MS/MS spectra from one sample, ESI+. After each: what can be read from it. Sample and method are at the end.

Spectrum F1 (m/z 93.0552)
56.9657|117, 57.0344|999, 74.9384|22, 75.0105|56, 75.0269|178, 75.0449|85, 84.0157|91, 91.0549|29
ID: Ion formula probably C3H9O3+. The call may need more than this one scan. Estimated probability 0.53. RT 0.6 min.
Chance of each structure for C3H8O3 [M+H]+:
Glycerol, OCC(O)CO, p=19%
propane-1,1,2-triol, CC(O)C(O)O, p=4%
not listed, p=77%
Assigned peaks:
57.0344 C3H5O+
75.0449 C3H7O2+

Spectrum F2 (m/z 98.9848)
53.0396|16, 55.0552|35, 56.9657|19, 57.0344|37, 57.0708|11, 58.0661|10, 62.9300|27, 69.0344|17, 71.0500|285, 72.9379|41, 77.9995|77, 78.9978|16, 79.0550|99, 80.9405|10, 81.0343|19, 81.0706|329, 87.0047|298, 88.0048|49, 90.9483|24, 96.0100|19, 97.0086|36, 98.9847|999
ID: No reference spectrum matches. No formula scored well. RT 0.6 min.

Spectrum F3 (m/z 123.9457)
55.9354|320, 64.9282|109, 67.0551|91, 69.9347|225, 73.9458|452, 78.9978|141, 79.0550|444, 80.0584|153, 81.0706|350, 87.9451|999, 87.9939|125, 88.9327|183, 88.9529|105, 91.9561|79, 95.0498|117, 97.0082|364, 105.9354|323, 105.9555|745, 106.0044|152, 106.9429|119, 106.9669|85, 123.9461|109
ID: Probably not a sample metabolite as such: nickel adduct ion, NiC4H2O+. Estimated probability 0.82. RT 0.7 min.

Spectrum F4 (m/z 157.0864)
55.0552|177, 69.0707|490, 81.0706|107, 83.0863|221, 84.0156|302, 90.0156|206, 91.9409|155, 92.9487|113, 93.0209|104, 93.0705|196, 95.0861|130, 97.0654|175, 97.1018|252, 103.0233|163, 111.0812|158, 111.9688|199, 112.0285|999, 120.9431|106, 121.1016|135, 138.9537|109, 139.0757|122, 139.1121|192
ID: C8H13O3+; most likely C8H12O3 as [M+H]+. No structure assigned. Some main peaks are unassigned, so the spectrum may be mixed. RT 0.7 min.

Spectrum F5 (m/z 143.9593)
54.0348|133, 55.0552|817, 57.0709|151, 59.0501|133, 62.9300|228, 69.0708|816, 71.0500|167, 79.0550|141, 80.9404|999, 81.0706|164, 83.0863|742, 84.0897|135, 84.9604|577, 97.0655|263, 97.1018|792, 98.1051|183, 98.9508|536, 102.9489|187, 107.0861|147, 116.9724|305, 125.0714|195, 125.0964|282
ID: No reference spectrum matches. No formula scored well. RT 0.8 min.

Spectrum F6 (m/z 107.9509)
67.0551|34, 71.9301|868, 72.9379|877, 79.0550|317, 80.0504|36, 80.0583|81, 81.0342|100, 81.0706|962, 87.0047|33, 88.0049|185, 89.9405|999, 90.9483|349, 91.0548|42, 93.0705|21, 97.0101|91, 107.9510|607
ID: Probably not a sample metabolite as such: iron adduct ion, FeH4O3+. Estimated probability 0.97. RT 0.8 min.

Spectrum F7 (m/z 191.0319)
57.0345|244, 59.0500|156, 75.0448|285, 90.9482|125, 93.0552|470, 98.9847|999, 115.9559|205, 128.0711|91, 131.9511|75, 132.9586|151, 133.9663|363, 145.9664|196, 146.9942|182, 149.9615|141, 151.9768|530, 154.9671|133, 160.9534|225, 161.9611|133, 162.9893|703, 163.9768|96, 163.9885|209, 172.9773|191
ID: Likely inorganic or metal-containing ion. Estimated probability 0.80. RT 0.9 min.

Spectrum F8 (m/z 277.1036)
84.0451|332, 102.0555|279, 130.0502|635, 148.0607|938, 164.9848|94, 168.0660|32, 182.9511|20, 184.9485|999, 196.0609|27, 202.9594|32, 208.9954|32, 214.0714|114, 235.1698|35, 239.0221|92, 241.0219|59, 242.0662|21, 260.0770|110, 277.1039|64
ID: The ion is C10H17N2O7+. Class: Carboxylic acids and derivatives. Estimated probability 1.00. RT 1.0 min.
Assigned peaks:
84.0451 C4H6NO+
102.0555 C4H8NO2+
130.0502 C5H8NO3+
148.0607 C5H10NO4+
214.0714 C9H12NO5+
260.0770 C10H14NO7+
277.1039 C10H17N2O7+ precursor

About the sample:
Organism: Mus musculus
Acquired on: Q-Exactive
Study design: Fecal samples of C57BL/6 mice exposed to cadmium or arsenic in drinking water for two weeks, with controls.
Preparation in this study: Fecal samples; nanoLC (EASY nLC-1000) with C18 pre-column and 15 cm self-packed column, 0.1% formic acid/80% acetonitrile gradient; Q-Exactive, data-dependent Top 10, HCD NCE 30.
Medium: drinking water
Material: feces
Method: nanoLC Q-Exactive positive DDA
Time: 2 weeks exposure
Strain: C57BL/6
Project: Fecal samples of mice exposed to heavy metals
